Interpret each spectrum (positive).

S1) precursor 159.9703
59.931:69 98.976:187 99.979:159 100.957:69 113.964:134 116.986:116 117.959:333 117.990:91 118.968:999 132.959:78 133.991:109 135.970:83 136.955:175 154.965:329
Likely inorganic or metal-containing ion. Estimated probability 0.80. Eluted at 280 s.

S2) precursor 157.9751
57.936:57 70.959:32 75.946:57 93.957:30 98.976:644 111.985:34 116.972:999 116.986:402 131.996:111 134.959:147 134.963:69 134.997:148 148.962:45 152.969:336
Likely inorganic or metal-containing ion. Estimated probability 0.80. Eluted at 281 s.

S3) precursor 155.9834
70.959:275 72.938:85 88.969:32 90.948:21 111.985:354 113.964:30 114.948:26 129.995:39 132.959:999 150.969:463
Likely inorganic or metal-containing ion. Estimated probability 0.80. Eluted at 281 s.

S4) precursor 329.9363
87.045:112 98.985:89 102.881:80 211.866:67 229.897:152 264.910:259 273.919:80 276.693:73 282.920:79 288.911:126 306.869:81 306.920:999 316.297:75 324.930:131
Likely inorganic or metal-containing ion. Estimated probability 0.80. Eluted at 281 s.

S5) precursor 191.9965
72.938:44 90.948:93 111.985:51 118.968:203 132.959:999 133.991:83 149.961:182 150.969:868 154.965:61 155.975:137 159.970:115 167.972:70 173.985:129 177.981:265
Likely inorganic or metal-containing ion. Estimated probability 0.80. Eluted at 281 s.

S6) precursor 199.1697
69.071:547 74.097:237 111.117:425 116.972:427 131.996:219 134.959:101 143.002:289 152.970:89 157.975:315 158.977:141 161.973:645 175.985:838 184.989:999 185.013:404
Composition C12H23O2+; not identified further. Some main peaks are unassigned, so the spectrum may be mixed. Eluted at 281 s.

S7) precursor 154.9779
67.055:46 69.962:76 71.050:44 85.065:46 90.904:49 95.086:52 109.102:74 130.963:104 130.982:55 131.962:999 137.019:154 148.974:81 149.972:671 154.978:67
Not annotated. Eluted at 282 s.

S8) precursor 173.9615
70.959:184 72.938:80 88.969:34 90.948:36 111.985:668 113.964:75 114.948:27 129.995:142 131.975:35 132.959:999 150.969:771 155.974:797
Likely inorganic or metal-containing ion. Estimated probability 0.80. Eluted at 283 s.

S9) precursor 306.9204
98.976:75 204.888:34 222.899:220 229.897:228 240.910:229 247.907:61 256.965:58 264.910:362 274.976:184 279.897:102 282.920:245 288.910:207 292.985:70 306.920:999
Likely inorganic or metal-containing ion. Estimated probability 0.80. Eluted at 283 s.

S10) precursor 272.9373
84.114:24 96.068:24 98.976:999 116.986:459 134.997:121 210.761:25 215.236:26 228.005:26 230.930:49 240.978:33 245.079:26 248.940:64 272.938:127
Likely inorganic or metal-containing ion. Estimated probability 0.80. Eluted at 283 s.

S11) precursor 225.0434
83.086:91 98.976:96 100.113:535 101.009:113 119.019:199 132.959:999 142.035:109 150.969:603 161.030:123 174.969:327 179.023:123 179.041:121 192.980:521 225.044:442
Low-mass fragments fit 83.086 C6H11+. Eluted at 284 s.

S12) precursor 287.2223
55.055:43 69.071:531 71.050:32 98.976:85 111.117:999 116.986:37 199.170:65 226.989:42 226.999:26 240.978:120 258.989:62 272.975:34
[M+H]+ of C16H30O4; best candidate, uncertain: 2,2,4-Trimethyl-1,3-pentadienol diisobutyrate, CC(C)C(=O)OCC(C)(C)C(OC(=O)C(C)C)C(C)C. Another ion of the same compound would help confirm this. Estimated probability 0.51. Eluted at 284 s.
Assigned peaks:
55.055 C4H7+
69.071 C5H9+
111.117 C8H15+
199.170 C12H23O2+ (C4H8O2 lost)

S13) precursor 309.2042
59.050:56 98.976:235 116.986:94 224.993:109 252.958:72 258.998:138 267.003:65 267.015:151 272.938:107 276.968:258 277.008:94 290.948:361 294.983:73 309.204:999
Composition C16H30NaO4+; not identified further. Another ion of the same compound would help confirm this. Some main peaks are unassigned, so the spectrum may be mixed. Eluted at 284 s.

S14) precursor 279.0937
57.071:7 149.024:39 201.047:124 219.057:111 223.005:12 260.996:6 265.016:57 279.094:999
[M+H]+ of C18H15OP, probably Triphenylphosphine oxide, O=P(c1ccccc1)(c1ccccc1)c1ccccc1. Eluted at 285 s.

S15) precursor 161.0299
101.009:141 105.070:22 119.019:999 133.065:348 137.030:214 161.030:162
Probably not a sample metabolite as such: magnesium adduct ion, MgC4H9O5+. Estimated probability 0.83. Eluted at 285 s.

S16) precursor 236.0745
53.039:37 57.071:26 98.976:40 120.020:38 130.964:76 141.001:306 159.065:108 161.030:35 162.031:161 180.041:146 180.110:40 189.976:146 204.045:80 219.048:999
Ion formula probably C12H14NO2S+. Estimated probability 0.86. Eluted at 285 s.
Assigned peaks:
141.001 C6H5O2S+ (C6H9N lost)
219.048 C12H11O2S+ (NH3 lost)

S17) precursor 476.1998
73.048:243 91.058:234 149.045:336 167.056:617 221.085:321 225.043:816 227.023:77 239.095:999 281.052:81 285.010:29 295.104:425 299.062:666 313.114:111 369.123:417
Likely siloxane background ion. Estimated probability 0.95. Eluted at 285 s.

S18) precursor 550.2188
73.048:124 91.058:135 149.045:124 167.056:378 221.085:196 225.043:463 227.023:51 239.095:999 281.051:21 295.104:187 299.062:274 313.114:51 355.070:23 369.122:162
Likely siloxane background ion. Estimated probability 0.95. Eluted at 285 s.

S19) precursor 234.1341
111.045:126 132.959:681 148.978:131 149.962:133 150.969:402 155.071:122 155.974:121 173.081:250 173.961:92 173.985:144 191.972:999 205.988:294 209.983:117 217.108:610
Ion formula probably C10H20NO5+. Some main peaks are unassigned, so the spectrum may be mixed. Eluted at 286 s.

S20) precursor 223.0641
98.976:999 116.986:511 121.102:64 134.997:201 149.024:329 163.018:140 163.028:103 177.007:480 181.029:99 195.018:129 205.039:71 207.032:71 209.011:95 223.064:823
Unknown. Eluted at 286 s.

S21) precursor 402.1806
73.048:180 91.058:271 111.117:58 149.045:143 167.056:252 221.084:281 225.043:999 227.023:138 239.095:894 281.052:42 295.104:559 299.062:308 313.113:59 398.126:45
Likely siloxane background ion. Estimated probability 0.95. Eluted at 286 s.

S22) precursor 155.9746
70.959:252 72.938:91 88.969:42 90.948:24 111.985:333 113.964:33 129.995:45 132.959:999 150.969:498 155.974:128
Likely inorganic or metal-containing ion. Estimated probability 0.80. Eluted at 287 s.

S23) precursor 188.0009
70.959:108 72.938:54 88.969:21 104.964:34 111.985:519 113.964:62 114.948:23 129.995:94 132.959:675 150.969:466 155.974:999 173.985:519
Likely inorganic or metal-containing ion. Estimated probability 0.80. Eluted at 287 s.

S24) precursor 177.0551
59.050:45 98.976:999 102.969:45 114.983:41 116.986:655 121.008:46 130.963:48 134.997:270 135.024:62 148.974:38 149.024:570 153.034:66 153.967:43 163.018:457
Composition C10H9O3+; not identified further. Some main peaks are unassigned, so the spectrum may be mixed. Eluted at 287 s.

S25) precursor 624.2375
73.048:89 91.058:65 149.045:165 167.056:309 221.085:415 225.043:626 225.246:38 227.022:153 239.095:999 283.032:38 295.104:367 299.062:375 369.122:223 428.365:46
Likely siloxane background ion. Estimated probability 0.95. Eluted at 287 s.

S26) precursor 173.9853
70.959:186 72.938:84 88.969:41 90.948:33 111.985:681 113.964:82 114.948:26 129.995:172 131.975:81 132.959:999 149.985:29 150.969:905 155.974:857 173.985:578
Likely inorganic or metal-containing ion. Estimated probability 0.80. Eluted at 288 s.

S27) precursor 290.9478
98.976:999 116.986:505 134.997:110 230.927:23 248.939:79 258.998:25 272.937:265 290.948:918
Likely inorganic or metal-containing ion. Estimated probability 0.80. Eluted at 288 s.

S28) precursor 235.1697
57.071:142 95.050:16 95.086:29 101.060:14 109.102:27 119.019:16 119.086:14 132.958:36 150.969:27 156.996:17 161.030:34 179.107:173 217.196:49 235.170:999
Ion C15H23O2+, likely [M+H]+ of C15H22O2; structure open. Estimated probability 0.82. Eluted at 288 s.
Assigned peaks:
57.071 C4H9+
95.050 C6H7O+
95.086 C7H11+
101.060 C5H9O2+
109.102 C8H13+
119.086 C9H11+
179.107 C11H15O2+ (C4H8 lost)
235.170 C15H23O2+ precursor
Structure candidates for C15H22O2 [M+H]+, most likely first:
3,5-Ditert-butyl-4-hydroxybenzaldehyde, CC(C)(C)c1cc(C=O)cc(C(C)(C)C)c1O 0.26
CCc1ccc(C(=O)OC(CC)C(C)C)cc1 0.09
3,5-Di-tert-butylsalicylaldehyde, CC(C)(C)c1cc(C=O)c(O)c(C(C)(C)C)c1 0.05
other 0.60

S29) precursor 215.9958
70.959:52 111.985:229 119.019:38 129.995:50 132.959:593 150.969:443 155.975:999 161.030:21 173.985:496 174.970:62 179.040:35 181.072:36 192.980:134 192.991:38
Likely inorganic or metal-containing ion. Estimated probability 0.80. Eluted at 289 s.

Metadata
Instrument: Q Exactive
This injection: run type: blank
Title: Tiny Earth JGI strains Batch 1
Tags: Tiny Earth, JGI, Antibiotic Discovery
